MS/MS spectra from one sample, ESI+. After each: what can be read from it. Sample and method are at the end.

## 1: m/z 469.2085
strong (>30%): 243.088 [C12H11N4O2+] 378.154 [C17H22N4O6+•]
medium (5-30%): 70.065 [C4H8N+] 86.096 [C5H12N+] 89.060 238.098 [C14H12N3O+]
weak (<5%): 72.081 73.028 86.060 87.044 116.071 133.086 187.108 229.155 [C11H21N2O3+] 239.102 244.096 257.104 266.093
Annotation?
Tentative composition C24H29N4O6+. This spectrum alone may not be enough to confirm it. RT = 375 s.
Structure candidates for C24H28N4O6 [M+H]+, most likely first: 0.40 CC(O)C(NC(=O)C(N)Cc1c[nH]c2ccccc12)C(=O)NC(Cc1ccc(O)cc1)C(=O)O; 0.60 none of these

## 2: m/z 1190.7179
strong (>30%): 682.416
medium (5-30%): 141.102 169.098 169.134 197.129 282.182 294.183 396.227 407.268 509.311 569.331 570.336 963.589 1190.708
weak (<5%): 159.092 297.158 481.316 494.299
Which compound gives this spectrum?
Fragments with one fitting formula: 169.134 C9H17N2O+, 169.098 C8H13N2O2+, 141.102 C7H13N2O+. RT = 373 s

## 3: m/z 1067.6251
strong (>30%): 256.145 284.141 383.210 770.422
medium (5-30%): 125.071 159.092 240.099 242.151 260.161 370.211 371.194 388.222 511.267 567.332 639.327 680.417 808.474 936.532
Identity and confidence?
Fragments with one fitting formula: 159.092 C10H11N2+, 125.071 C6H9N2O+. RT = 374 s

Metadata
Species: Burkholderia
Instrument: Orbitrap ID-X
This injection: extract: XAD resin; method: Orbitrap ID-X LC-MS/MS; medium: 2S4G
Title: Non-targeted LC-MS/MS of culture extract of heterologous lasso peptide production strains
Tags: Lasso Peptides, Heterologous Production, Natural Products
